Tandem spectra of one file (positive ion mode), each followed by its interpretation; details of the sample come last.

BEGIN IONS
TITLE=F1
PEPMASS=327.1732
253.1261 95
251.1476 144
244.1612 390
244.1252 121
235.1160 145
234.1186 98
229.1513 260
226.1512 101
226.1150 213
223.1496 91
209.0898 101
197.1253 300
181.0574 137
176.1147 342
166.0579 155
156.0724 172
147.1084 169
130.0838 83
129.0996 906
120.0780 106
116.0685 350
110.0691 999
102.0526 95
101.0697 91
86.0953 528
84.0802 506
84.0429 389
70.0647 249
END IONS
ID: By mass alone: 116.0685 C5H10NO2+, 101.0697 C4H9N2O+, 86.0953 C5H12N+, 84.0802 C5H10N+, 70.0647 C4H8N+. It comes off at 2.6 min.

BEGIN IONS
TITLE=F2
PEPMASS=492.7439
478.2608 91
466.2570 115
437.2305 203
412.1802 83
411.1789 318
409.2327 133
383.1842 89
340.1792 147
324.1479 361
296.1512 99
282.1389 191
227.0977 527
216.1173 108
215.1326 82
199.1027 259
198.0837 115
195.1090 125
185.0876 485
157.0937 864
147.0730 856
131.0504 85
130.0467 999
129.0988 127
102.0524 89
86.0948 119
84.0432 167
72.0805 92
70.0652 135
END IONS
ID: By mass alone: 86.0948 C5H12N+, 72.0805 C4H10N+, 70.0652 C4H8N+. It comes off at 2.8 min.

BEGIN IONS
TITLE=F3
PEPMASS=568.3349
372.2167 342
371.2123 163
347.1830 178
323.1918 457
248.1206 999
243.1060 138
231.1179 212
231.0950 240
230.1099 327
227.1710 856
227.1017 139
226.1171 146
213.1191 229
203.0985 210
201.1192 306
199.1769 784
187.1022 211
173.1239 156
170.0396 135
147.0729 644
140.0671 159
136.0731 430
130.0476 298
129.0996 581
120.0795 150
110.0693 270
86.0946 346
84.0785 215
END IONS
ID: By mass alone: 86.0946 C5H12N+. It comes off at 2.8 min.

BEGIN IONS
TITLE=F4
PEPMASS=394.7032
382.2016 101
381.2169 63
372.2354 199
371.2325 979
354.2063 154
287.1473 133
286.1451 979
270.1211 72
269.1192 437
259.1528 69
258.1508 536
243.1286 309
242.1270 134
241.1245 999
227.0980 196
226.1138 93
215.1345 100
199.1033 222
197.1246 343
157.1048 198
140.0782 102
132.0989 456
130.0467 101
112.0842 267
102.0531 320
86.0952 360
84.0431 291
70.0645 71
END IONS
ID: By mass alone: 102.0531 C4H8NO2+, 86.0952 C5H12N+, 70.0645 C4H8N+. It comes off at 2.8 min.

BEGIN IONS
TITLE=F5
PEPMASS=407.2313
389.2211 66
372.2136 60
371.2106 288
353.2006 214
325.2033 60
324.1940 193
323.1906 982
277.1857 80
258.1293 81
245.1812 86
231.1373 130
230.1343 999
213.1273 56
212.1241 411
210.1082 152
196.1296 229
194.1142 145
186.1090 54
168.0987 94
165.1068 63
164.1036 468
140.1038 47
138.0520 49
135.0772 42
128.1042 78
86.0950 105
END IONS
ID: Neutral losses: 2 H2O to 371.2106, 3 H2O to 353.2006. By mass alone: 86.0950 C5H12N+. It comes off at 2.7 min.

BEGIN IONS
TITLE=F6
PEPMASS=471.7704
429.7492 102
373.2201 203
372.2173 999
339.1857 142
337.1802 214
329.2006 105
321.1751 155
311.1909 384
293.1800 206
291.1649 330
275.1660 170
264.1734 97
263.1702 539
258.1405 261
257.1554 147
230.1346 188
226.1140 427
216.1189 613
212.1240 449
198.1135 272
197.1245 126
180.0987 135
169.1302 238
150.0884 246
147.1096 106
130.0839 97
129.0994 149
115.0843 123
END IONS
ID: By mass alone: 115.0843 C5H11N2O+. It comes off at 2.7 min.

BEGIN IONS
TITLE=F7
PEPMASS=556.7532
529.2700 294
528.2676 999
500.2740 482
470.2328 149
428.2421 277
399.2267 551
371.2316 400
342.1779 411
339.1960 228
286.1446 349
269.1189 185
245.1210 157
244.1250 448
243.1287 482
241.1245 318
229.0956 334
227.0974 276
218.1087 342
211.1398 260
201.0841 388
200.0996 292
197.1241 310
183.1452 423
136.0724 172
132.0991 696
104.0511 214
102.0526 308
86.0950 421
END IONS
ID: By mass alone: 86.0950 C5H12N+. It comes off at 2.9 min.

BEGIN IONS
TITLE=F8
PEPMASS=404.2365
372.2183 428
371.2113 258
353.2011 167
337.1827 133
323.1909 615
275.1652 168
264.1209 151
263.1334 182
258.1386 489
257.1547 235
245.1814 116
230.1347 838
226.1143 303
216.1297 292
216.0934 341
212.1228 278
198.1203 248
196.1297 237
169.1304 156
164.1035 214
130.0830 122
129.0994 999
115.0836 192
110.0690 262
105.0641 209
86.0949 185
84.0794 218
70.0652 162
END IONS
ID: By mass alone: 105.0641 C3H9N2O2+, 86.0949 C5H12N+, 84.0794 C5H10N+, 70.0652 C4H8N+. It comes off at 2.7 min.

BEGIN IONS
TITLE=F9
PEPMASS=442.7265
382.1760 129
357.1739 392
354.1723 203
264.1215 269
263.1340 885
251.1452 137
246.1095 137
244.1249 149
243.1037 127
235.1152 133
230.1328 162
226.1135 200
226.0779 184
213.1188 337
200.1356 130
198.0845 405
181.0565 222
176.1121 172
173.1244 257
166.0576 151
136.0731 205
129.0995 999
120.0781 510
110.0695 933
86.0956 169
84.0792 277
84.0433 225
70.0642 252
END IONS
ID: By mass alone: 86.0956 C5H12N+, 84.0792 C5H10N+, 70.0642 C4H8N+. It comes off at 2.8 min.

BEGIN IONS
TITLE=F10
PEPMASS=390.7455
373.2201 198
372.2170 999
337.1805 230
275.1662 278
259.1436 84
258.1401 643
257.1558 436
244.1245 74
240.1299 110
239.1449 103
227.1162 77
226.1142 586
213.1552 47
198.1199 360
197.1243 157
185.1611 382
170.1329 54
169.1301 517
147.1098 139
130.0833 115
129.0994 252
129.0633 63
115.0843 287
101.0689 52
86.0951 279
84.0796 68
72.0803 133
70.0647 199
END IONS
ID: By mass alone: 115.0843 C5H11N2O+, 101.0689 C4H9N2O+, 86.0951 C5H12N+, 84.0796 C5H10N+, 72.0803 C4H10N+, 70.0647 C4H8N+. It comes off at 2.7 min.

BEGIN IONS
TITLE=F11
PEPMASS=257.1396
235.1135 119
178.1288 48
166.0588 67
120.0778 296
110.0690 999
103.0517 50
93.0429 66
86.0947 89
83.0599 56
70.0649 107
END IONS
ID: By mass alone: 86.0947 C5H12N+, 83.0599 C4H7N2+, 70.0649 C4H8N+. It comes off at 2.8 min.

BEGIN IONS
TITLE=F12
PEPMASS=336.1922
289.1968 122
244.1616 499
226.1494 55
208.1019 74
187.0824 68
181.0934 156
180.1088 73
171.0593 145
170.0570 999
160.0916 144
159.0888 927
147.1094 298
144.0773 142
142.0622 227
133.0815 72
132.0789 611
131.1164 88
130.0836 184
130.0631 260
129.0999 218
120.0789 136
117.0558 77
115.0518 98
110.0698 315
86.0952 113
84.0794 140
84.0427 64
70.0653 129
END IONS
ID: By mass alone: 86.0952 C5H12N+, 84.0794 C5H10N+, 70.0653 C4H8N+. It comes off at 2.6 min.

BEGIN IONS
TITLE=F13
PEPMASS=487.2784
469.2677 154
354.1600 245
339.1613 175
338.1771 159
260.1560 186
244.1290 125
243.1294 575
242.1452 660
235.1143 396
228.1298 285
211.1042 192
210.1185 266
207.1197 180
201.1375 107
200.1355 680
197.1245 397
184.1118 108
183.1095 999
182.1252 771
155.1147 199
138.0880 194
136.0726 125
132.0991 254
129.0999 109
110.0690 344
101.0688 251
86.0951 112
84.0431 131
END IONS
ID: Neutral losses: H2O to 469.2677. By mass alone: 101.0688 C4H9N2O+, 86.0951 C5H12N+. It comes off at 2.8 min.

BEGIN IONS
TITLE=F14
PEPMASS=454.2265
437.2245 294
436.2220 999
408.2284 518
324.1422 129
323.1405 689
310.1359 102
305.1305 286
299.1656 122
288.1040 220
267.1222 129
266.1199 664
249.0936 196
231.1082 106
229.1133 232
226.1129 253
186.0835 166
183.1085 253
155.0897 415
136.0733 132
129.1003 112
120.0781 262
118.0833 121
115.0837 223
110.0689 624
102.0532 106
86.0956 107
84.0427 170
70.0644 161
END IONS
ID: By mass alone: 102.0532 C4H8NO2+, 86.0956 C5H12N+, 70.0644 C4H8N+. It comes off at 2.8 min.

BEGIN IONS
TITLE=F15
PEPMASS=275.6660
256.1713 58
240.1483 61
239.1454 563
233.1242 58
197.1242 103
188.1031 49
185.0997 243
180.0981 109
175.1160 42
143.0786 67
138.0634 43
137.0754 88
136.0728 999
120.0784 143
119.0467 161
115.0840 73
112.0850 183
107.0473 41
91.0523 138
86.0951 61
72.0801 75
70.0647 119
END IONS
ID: By mass alone: 72.0801 C4H10N+, 70.0647 C4H8N+. It comes off at 2.7 min.

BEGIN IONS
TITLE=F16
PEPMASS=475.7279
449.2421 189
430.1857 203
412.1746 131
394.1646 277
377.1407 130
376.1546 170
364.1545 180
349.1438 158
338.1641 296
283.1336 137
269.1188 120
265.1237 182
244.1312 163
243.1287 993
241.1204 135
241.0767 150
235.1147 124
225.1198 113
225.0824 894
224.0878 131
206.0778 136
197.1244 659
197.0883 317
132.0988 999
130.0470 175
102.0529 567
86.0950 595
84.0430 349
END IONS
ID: By mass alone: 102.0529 C4H8NO2+, 86.0950 C5H12N+. It comes off at 2.8 min.

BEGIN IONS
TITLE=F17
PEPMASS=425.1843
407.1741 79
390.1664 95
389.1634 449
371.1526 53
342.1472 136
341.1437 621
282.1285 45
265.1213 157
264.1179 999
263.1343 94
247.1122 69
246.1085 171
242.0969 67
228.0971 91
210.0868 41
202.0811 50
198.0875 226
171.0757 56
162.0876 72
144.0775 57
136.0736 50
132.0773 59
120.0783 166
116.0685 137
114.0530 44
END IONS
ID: Ion formula probably C20H29N2O8+. Confidence 0.68. It comes off at 2.7 min.
Assigned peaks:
- m/z 114.0530 C5H8NO2+
- m/z 116.0685 C5H10NO2+
- m/z 136.0736 C8H10NO+
- m/z 171.0757 C7H11N2O3+
Structure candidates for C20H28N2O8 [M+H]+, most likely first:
- O=C(CNC(Cc1ccccc1)C(=O)N1CCCC1C(=O)O)C(O)C(O)C(O)CO (in silico) (0.17)
- not listed (0.83)

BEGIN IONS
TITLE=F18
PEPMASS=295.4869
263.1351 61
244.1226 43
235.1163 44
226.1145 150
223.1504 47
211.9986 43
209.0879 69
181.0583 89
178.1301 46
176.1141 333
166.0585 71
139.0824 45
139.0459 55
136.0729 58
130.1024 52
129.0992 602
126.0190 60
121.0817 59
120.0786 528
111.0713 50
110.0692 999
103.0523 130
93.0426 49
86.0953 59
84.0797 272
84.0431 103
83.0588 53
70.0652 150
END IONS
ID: By mass alone: 86.0953 C5H12N+, 84.0797 C5H10N+, 70.0652 C4H8N+. It comes off at 2.7 min.

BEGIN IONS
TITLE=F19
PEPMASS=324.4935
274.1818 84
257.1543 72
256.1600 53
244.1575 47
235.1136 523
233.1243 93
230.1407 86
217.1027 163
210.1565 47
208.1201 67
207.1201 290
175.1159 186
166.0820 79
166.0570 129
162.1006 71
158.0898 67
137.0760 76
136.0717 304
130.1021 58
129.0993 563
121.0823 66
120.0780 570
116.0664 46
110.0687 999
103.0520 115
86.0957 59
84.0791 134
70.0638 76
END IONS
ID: By mass alone: 86.0957 C5H12N+, 84.0791 C5H10N+, 70.0638 C4H8N+. It comes off at 2.9 min.

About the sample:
Organism or sample type: Mus musculus
Acquired on: impact
Preparation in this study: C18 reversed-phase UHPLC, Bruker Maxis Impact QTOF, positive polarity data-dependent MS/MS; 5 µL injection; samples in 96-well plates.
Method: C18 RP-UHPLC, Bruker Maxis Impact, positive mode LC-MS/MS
